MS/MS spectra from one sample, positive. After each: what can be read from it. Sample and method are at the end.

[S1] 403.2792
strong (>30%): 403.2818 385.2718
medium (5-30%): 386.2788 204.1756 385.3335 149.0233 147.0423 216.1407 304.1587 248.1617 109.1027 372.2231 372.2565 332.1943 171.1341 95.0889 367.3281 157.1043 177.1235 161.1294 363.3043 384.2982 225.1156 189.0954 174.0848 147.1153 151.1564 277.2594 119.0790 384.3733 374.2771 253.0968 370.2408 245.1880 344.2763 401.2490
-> Losses from the precursor: H2O to 385.2718. By mass alone: 109.1027 C8H13+. Candidate ion formulas, none certain: C20H39N2O6+ (score 0.48, explains 59%). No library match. Observed at 7.4 min.

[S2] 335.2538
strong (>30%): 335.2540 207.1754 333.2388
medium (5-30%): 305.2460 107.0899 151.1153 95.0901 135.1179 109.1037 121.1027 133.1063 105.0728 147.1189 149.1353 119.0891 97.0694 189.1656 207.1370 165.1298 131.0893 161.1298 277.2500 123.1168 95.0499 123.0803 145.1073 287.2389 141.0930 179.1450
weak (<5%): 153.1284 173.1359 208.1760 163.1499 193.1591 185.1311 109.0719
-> Losses from the precursor: CH2O to 305.2460. By mass alone: 135.1179 C10H15+, 121.1027 C9H13+. Candidate ion formulas, none certain: C21H35O3+ (score 0.13, explains 43%). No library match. Observed at 7.5 min.

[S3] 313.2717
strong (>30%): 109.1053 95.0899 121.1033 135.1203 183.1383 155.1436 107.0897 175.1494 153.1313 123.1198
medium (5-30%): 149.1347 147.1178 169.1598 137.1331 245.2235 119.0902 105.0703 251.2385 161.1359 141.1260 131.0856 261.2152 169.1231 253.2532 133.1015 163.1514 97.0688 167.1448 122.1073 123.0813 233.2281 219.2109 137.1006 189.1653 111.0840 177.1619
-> Losses from the precursor: C2H4O2 to 253.2532. By mass alone: 167.1448 C11H19O+, 137.1331 C10H17+. No confident formula. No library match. Observed at 7.5 min.

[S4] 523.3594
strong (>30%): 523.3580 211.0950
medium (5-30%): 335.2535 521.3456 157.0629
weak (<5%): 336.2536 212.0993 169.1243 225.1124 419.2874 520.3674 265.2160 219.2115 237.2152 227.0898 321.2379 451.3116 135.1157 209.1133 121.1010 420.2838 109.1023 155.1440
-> Best ion formula, uncertain: C28H52NaO7+. Confidence 0.54. Observed at 7.5 min.

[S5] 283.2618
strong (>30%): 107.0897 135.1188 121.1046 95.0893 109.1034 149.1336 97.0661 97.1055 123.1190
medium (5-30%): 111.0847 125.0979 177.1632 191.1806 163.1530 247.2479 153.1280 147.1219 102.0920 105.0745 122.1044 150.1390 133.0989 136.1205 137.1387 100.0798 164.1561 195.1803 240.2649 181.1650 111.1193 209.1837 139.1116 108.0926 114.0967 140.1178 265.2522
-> Best ion formula, uncertain: C18H35O2+. This scan alone may not settle the call. Much of the strong signal is not assigned to this ion. Observed at 7.6 min.

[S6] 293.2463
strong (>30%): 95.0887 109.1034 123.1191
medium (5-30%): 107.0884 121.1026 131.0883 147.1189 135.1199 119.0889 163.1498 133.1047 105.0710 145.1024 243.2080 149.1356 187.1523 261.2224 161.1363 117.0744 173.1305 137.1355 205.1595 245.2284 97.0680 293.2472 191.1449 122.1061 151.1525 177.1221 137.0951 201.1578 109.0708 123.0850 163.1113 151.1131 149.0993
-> Losses from the precursor: CH4O to 261.2224. The ion is C19H33O2+. This scan alone may not settle the call. Much of the strong signal is not assigned to this ion. Observed at 7.7 min.

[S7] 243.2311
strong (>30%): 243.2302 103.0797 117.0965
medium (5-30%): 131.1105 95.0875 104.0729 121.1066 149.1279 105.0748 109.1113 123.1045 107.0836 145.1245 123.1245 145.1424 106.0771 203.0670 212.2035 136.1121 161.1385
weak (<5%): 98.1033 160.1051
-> The ion is C15H31O2+. This scan alone may not settle the call. Much of the strong signal is not assigned to this ion. Observed at 7.8 min.

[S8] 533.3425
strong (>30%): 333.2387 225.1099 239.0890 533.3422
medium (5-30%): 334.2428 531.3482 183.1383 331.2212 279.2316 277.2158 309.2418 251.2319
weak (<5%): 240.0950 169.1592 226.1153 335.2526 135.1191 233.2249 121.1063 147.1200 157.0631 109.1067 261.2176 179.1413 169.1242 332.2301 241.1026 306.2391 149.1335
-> Likely formula C29H50O7 ([M+Na]+, ion C29H50NaO7+). This scan alone may not settle the call. Confidence 0.71. Observed at 7.8 min.

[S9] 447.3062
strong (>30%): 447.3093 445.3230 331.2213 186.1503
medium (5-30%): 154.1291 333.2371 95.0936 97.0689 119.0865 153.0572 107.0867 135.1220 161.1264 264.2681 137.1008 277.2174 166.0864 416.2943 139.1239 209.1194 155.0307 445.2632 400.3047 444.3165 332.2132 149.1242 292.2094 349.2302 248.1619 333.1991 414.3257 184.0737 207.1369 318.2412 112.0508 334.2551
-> By mass alone: 139.1239 C8H15N2+, 107.0867 C8H11+. No confident formula. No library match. Observed at 7.9 min.

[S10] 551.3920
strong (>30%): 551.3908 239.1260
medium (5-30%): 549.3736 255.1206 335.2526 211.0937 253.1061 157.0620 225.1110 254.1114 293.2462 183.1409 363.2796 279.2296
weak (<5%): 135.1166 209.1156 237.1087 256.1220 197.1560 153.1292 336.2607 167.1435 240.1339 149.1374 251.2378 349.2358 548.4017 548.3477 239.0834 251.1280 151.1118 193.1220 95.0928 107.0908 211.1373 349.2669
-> Best ion formula, uncertain: C30H56NaO7+. Observed at 7.9 min.

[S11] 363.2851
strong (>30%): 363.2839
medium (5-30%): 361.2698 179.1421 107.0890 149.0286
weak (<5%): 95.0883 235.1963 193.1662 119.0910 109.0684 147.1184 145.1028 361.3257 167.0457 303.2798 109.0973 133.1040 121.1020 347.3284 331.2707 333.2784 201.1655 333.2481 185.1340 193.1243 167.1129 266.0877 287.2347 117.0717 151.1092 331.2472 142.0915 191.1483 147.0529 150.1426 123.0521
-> The ion is C21H40NaO3+. This scan alone may not settle the call. Observed at 7.9 min.

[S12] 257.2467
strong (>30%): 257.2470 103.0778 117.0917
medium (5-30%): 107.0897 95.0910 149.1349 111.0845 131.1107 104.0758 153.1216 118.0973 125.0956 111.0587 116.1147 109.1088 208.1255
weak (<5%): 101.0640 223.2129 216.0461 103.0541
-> Likely formula C16H32O2 ([M+H]+, ion C16H33O2+). Observed at 8.0 min.

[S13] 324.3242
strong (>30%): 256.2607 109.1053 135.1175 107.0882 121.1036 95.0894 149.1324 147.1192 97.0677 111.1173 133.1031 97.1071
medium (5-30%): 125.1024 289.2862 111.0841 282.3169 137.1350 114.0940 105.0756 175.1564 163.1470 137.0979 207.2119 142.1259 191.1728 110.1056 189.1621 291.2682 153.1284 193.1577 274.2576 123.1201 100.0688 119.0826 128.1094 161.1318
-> Losses from the precursor: H2O + NH3 to 289.2862, C5H8 to 256.2607. Best ion formula, uncertain: C21H42NO+. Much of the strong signal is not assigned to this ion. Observed at 8.0 min.

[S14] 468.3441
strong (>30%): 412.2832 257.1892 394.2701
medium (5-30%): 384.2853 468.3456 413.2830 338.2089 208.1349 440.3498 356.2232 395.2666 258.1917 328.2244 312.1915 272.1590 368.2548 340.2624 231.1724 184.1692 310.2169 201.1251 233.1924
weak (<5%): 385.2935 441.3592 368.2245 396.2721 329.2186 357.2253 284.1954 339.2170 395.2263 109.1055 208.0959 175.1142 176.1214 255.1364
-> Losses from the precursor: CO to 440.3498, C4H8 to 412.2832. Candidate ion formulas, none certain: C23H51NO6P+ (score 0.38, explains 85%). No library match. Observed at 8.2 min.

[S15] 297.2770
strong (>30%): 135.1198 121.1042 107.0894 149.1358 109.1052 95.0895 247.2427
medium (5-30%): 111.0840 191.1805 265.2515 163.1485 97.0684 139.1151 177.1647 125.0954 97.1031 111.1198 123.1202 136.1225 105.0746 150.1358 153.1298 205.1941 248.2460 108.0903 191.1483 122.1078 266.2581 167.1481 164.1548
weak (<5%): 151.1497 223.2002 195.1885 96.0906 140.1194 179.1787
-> Losses from the precursor: CH4O to 265.2515. Best ion formula, uncertain: C19H37O2+. This scan alone may not settle the call. Much of the strong signal is not assigned to this ion. Observed at 8.3 min.

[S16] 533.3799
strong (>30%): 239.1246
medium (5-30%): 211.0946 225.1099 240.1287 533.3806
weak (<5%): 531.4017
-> Candidate ion formulas, none certain: C27H53N2O8+ (score 0.10, explains 87%). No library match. Observed at 8.6 min.

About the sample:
Source given for the study: animalia
MS platform: maXis
Preparation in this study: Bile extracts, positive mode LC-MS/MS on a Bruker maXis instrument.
Material: bile
Method: positive mode LC-MS/MS, maXis
Study: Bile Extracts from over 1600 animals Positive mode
